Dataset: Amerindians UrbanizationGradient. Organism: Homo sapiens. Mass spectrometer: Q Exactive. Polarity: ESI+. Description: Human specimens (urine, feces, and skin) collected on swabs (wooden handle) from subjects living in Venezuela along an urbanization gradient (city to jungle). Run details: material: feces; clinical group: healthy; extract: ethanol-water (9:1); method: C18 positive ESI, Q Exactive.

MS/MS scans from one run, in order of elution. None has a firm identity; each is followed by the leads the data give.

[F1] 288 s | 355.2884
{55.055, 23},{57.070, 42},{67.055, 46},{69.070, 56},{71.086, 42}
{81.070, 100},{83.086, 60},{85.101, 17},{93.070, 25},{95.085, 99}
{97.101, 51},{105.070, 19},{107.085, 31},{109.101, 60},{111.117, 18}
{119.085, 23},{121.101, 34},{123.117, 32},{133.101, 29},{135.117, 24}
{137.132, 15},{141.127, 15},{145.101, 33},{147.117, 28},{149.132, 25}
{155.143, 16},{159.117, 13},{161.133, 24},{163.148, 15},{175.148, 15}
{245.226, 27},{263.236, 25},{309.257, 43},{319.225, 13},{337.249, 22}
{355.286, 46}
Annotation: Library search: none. No formula scored well. Low-mass fragments fit 163.148 C12H19+, 149.132 C11H17+, 147.117 C11H15+, 145.101 C11H13+, 137.132 C10H17+, 123.117 C9H15+, 119.085 C9H11+, 111.117 C8H15+, 109.101 C8H13+, 107.085 C8H11+, 105.070 C8H9+, 97.101 C7H13+, 95.085 C7H11+, 93.070 C7H9+, 85.101 C6H13+, 83.086 C6H11+, 81.070 C6H9+, 71.086 C5H11+, 69.070 C5H9+, 67.055 C5H7+, 57.070 C4H9+, 55.055 C4H7+.

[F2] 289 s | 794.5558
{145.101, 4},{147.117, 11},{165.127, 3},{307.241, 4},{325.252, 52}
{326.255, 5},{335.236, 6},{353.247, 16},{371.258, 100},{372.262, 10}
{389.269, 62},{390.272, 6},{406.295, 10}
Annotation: C48H76NO8+; most likely C24H36O4 as [2M+NH4]+. No structure assigned. Class: Steroids and steroid derivatives. This ion alone may not settle the call. (p = 0.77).
Annotated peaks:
- 406.295 C24H40NO4+
- 389.269 C24H37O4+
- 371.258 C24H35O3+
- 353.247 C24H33O2+
- 335.236 C24H31O+
- 325.252 C23H33O+
- 307.241 C23H31+
- 147.117 C11H15+

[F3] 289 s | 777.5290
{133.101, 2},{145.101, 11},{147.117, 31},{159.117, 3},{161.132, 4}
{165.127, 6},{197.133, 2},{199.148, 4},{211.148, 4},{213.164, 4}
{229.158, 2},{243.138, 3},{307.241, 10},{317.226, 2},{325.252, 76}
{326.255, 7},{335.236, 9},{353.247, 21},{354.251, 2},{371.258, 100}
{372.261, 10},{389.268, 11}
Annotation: Best ion formula, uncertain: C48H73O8+. (p = 0.90).
Annotated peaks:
- 389.268 C24H37O4+
- 371.258 C24H35O3+
- 353.247 C24H33O2+
- 335.236 C24H31O+
- 325.252 C23H33O+
- 307.241 C23H31+
- 211.148 C16H19+
- 199.148 C15H19+
- 165.127 C11H17O+
- 161.132 C12H17+
- 147.117 C11H15+
- 145.101 C11H13+

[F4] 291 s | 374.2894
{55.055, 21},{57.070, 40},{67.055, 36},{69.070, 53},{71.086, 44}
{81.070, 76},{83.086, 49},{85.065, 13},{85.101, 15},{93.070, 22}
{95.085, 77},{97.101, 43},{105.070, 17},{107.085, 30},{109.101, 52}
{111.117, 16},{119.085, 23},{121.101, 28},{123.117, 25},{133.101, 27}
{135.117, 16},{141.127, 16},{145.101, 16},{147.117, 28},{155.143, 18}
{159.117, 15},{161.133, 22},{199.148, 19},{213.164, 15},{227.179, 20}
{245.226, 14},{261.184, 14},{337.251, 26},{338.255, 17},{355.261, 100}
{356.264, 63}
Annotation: Composition C20H40NO5+; not identified further. This scan alone may not settle the call. (p = 0.95).
Annotated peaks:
- 261.184 C17H25O2+
- 245.226 C18H29+
- 227.179 C17H23+
- 199.148 C15H19+
- 161.133 C12H17+
- 159.117 C12H15+
- 155.143 C10H19O+
- 147.117 C11H15+
- 145.101 C11H13+
- 141.127 C9H17O+
- 123.117 C9H15+
- 119.085 C9H11+
- 111.117 C8H15+
- 109.101 C8H13+
- 107.085 C8H11+
- 105.070 C8H9+
- 97.101 C7H13+
- 95.085 C7H11+
- 93.070 C7H9+
- 85.101 C6H13+
- 85.065 C5H9O+
- 83.086 C6H11+
- 81.070 C6H9+
- 71.086 C5H11+
- 69.070 C5H9+
- 67.055 C5H7+
- 57.070 C4H9+
- 55.055 C4H7+

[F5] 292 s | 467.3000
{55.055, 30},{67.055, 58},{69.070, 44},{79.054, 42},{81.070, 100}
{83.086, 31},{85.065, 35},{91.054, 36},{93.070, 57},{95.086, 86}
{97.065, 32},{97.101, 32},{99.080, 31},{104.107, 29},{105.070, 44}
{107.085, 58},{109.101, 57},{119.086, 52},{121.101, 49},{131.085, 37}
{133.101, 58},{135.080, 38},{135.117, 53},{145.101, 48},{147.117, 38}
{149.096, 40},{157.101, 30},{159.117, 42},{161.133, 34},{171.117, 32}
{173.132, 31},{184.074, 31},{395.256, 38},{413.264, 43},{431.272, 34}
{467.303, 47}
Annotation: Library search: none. No formula scored well. Low-mass fragments fit 173.132 C13H17+, 171.117 C13H15+, 161.133 C12H17+, 159.117 C12H15+, 157.101 C12H13+, 147.117 C11H15+, 145.101 C11H13+, 131.085 C10H11+, 119.086 C9H11+, 109.101 C8H13+, 107.085 C8H11+, 105.070 C8H9+, 104.107 C5H14NO+, 97.101 C7H13+, 95.086 C7H11+, 93.070 C7H9+, 91.054 C7H7+, 83.086 C6H11+, 81.070 C6H9+, 79.054 C6H7+, 69.070 C5H9+, 67.055 C5H7+, 55.055 C4H7+.

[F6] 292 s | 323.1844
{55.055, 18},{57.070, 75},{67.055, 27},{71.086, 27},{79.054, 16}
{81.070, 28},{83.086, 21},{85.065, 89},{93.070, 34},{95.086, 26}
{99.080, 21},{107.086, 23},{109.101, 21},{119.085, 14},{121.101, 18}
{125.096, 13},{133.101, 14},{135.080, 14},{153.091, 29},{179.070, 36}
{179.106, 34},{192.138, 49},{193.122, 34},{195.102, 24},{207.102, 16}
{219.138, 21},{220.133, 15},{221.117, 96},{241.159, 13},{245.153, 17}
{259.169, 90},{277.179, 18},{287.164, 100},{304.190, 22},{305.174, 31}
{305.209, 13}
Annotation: Best ion formula, uncertain: C16H28NaO5+. This ion alone may not settle the call. (p = 0.59).
Annotated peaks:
- 305.174 C16H26NaO4+
- 277.179 C15H26NaO3+
- 259.169 C15H24NaO2+
- 245.153 C16H21O2+
- 221.117 C13H17O3+
- 219.138 C14H19O2+
- 195.102 C11H15O3+
- 193.122 C12H17O2+
- 179.106 C11H15O2+
- 153.091 C9H13O2+
- 135.080 C9H11O+
- 125.096 C8H13O+
- 119.085 C9H11+
- 109.101 C8H13+
- 107.086 C8H11+
- 99.080 C6H11O+
- 95.086 C7H11+
- 93.070 C7H9+
- 85.065 C5H9O+
- 83.086 C6H11+
- 81.070 C6H9+
- 79.054 C6H7+
- 71.086 C5H11+
- 67.055 C5H7+
- 57.070 C4H9+
- 55.055 C4H7+

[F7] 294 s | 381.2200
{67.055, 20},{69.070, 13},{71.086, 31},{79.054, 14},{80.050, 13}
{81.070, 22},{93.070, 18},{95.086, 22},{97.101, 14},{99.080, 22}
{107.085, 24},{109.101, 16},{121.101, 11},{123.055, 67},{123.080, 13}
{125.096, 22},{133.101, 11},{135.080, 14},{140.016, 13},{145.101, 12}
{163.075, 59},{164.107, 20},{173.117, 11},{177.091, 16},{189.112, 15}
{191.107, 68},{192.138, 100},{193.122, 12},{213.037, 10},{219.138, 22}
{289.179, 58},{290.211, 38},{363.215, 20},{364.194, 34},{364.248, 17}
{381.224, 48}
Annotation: Best ion formula, uncertain: C20H33N2O3S+. (p = 0.54).
Annotated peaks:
- 381.224 C20H33N2O3S+ precursor
- 364.194 C20H30NO3S+
- 290.211 C18H28NO2+
- 289.179 C18H25O3+
- 219.138 C14H19O2+
- 193.122 C12H17O2+
- 192.138 C12H18NO+
- 191.107 C12H15O2+
- 177.091 C11H13O2+
- 173.117 C9H17O3+
- 164.107 C10H14NO+
- 163.075 C10H11O2+
- 145.101 C11H13+
- 140.016 C6H6NOS+
- 135.080 C9H11O+
- 125.096 C8H13O+
- 123.080 C8H11O+
- 123.055 C6H7N2O+
- 109.101 C8H13+
- 107.085 C8H11+
- 99.080 C6H11O+
- 97.101 C7H13+
- 95.086 C7H11+
- 93.070 C7H9+
- 81.070 C6H9+
- 80.050 C5H6N+
- 79.054 C6H7+
- 71.086 C5H11+
- 69.070 C5H9+
- 67.055 C5H7+

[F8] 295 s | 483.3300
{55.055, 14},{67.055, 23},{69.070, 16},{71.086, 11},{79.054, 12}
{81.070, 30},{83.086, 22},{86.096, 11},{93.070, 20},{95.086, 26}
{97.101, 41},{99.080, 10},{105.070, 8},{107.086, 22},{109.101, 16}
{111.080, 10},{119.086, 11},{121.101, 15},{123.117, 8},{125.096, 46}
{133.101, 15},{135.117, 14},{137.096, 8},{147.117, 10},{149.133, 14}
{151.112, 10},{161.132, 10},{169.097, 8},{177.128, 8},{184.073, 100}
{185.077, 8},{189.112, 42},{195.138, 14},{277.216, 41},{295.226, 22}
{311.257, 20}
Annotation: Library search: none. No formula scored well. Low-mass fragments fit 161.132 C12H17+, 149.133 C11H17+, 147.117 C11H15+, 123.117 C9H15+, 119.086 C9H11+, 109.101 C8H13+, 107.086 C8H11+, 105.070 C8H9+, 97.101 C7H13+, 95.086 C7H11+, 93.070 C7H9+, 86.096 C5H12N+, 83.086 C6H11+, 81.070 C6H9+, 79.054 C6H7+, 71.086 C5H11+, 69.070 C5H9+, 67.055 C5H7+, 55.055 C4H7+.

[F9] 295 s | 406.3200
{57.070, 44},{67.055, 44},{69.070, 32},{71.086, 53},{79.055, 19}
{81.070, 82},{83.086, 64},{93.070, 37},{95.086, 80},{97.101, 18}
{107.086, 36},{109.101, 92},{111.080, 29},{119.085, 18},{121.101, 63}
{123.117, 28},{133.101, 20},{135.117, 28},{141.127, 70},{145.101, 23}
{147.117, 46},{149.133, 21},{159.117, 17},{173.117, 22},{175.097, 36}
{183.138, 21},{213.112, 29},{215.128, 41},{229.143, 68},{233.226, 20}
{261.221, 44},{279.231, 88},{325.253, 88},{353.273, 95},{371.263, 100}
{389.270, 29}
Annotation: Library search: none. No formula scored well. Low-mass fragments fit 159.117 C12H15+, 149.133 C11H17+, 147.117 C11H15+, 145.101 C11H13+, 123.117 C9H15+, 119.085 C9H11+, 109.101 C8H13+, 107.086 C8H11+, 97.101 C7H13+, 95.086 C7H11+, 93.070 C7H9+, 83.086 C6H11+, 81.070 C6H9+, 79.055 C6H7+, 71.086 C5H11+, 69.070 C5H9+, 67.055 C5H7+, 57.070 C4H9+.

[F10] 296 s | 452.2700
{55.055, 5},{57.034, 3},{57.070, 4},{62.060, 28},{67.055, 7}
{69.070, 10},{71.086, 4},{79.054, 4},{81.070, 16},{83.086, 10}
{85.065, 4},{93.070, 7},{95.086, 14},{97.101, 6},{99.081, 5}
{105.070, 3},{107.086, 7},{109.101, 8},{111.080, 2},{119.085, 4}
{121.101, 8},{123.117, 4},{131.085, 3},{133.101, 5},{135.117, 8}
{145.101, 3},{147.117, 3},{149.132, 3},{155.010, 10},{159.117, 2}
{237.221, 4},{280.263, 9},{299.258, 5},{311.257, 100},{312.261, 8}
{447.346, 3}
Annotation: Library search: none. No formula scored well. Low-mass fragments fit 109.101 C8H13+, 107.086 C8H11+, 97.101 C7H13+, 95.086 C7H11+, 93.070 C7H9+, 83.086 C6H11+, 81.070 C6H9+, 69.070 C5H9+, 67.055 C5H7+, 62.060 C2H8NO+, 55.055 C4H7+.

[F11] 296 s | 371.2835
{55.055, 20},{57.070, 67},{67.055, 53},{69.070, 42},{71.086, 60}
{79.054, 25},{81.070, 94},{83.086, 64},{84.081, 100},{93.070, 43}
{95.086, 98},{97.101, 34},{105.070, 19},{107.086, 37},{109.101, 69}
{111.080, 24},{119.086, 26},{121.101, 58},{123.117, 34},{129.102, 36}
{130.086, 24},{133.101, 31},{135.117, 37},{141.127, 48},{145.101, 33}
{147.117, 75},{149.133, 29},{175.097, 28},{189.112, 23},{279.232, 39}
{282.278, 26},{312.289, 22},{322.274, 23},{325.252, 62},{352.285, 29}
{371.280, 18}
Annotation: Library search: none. No formula scored well. Low-mass fragments fit 149.133 C11H17+, 147.117 C11H15+, 145.101 C11H13+, 123.117 C9H15+, 119.086 C9H11+, 109.101 C8H13+, 107.086 C8H11+, 105.070 C8H9+, 97.101 C7H13+, 95.086 C7H11+, 93.070 C7H9+, 84.081 C5H10N+, 83.086 C6H11+, 81.070 C6H9+, 79.054 C6H7+, 71.086 C5H11+, 69.070 C5H9+, 67.055 C5H7+, 57.070 C4H9+, 55.055 C4H7+.

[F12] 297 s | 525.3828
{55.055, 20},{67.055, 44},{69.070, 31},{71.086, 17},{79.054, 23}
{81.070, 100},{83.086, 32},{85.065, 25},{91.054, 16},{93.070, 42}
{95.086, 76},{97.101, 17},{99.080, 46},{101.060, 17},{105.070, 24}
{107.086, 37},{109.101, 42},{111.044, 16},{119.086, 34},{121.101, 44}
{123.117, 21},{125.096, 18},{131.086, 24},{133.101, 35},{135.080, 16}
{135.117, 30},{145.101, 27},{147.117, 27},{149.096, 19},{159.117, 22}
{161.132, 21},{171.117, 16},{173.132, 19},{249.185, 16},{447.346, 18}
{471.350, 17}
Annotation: Best ion formula, uncertain: C30H53O7+. (p = 0.74).
Candidates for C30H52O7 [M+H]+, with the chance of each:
- 0.10 Cubensic acid, CCC(C)CC(C=C(C)C(O)C(C)C=CC(O)C(C)C=CC(O)C(C)C=C(C)C(O)C(C)C(=O)O)CO
- 0.90 not listed
Annotated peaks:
- 471.350 C30H47O4+
- 447.346 C28H47O4+
- 249.185 C16H25O2+
- 173.132 C13H17+
- 171.117 C13H15+
- 161.132 C12H17+
- 159.117 C12H15+
- 149.096 C10H13O+
- 147.117 C11H15+
- 145.101 C11H13+
- 135.080 C9H11O+
- 131.086 C10H11+
- 125.096 C8H13O+
- 123.117 C9H15+
- 119.086 C9H11+
- 111.044 C6H7O2+
- 109.101 C8H13+
- 107.086 C8H11+
- 105.070 C8H9+
- 101.060 C5H9O2+
- 99.080 C6H11O+
- 97.101 C7H13+
- 95.086 C7H11+
- 93.070 C7H9+
- 91.054 C7H7+
- 85.065 C5H9O+
- 83.086 C6H11+
- 81.070 C6H9+
- 79.054 C6H7+
- 71.086 C5H11+
- 69.070 C5H9+
- 67.055 C5H7+
- 55.055 C4H7+

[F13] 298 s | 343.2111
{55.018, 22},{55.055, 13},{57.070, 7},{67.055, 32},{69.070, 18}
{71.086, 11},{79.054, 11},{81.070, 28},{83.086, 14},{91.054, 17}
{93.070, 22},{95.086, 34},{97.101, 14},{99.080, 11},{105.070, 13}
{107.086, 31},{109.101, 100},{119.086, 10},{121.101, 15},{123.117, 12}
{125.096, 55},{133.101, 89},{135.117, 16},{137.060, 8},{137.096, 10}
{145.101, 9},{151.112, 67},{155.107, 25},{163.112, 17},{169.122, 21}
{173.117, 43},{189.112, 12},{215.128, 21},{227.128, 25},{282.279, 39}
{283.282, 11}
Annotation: C18H31O6+; most likely C18H30O6 as [M+H]+. No structure assigned. (p = 0.88).
Annotated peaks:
- 227.128 C12H19O4+
- 215.128 C11H19O4+
- 189.112 C9H17O4+
- 173.117 C9H17O3+
- 169.122 C10H17O2+
- 163.112 C11H15O+
- 155.107 C9H15O2+
- 151.112 C10H15O+
- 145.101 C11H13+
- 137.096 C9H13O+
- 137.060 C8H9O2+
- 125.096 C8H13O+
- 123.117 C9H15+
- 119.086 C9H11+
- 109.101 C8H13+
- 107.086 C8H11+
- 105.070 C8H9+
- 99.080 C6H11O+
- 97.101 C7H13+
- 95.086 C7H11+
- 93.070 C7H9+
- 91.054 C7H7+
- 83.086 C6H11+
- 81.070 C6H9+
- 79.054 C6H7+
- 71.086 C5H11+
- 69.070 C5H9+
- 67.055 C5H7+
- 57.070 C4H9+
- 55.055 C4H7+
- 55.018 C3H3O+

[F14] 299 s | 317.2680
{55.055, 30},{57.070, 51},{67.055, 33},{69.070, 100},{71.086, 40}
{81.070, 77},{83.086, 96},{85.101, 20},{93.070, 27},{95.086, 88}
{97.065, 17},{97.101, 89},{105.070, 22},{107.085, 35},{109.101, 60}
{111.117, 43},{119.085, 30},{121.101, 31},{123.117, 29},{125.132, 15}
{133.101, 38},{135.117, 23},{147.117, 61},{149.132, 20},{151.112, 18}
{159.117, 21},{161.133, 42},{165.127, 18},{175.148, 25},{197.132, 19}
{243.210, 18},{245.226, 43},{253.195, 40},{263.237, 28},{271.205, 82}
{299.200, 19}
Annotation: [M+H]+ of C18H36O4; probably 9,10-Dihydroxystearic acid, CCCCCCCCC(O)C(O)CCCCCCCC(=O)O or a near isomer. Class: Fatty Acyls. (p = 0.82).
Annotated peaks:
- 263.237 C18H31O+
- 245.226 C18H29+
- 165.127 C11H17O+
- 161.133 C12H17+
- 159.117 C12H15+
- 151.112 C10H15O+
- 149.132 C11H17+
- 147.117 C11H15+
- 125.132 C9H17+
- 123.117 C9H15+
- 119.085 C9H11+
- 111.117 C8H15+
- 109.101 C8H13+
- 107.085 C8H11+
- 105.070 C8H9+
- 97.101 C7H13+
- 97.065 C6H9O+
- 95.086 C7H11+
- 93.070 C7H9+
- 85.101 C6H13+
- 83.086 C6H11+
- 81.070 C6H9+
- 71.086 C5H11+
- 69.070 C5H9+
- 67.055 C5H7+
- 57.070 C4H9+
- 55.055 C4H7+

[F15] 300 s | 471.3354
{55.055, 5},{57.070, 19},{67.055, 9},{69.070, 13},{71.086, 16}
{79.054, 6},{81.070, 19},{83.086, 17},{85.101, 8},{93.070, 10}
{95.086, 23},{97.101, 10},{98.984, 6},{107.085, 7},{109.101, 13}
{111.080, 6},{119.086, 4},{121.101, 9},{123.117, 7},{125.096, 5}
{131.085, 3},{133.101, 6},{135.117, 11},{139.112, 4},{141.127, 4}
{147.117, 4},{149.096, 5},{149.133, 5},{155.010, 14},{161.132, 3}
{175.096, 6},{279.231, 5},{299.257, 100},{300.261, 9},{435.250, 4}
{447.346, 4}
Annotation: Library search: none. No formula scored well. Low-mass fragments fit 123.117 C9H15+, 109.101 C8H13+, 107.085 C8H11+, 97.101 C7H13+, 95.086 C7H11+, 93.070 C7H9+, 85.101 C6H13+, 83.086 C6H11+, 81.070 C6H9+, 79.054 C6H7+, 71.086 C5H11+, 69.070 C5H9+, 67.055 C5H7+, 57.070 C4H9+, 55.055 C4H7+.
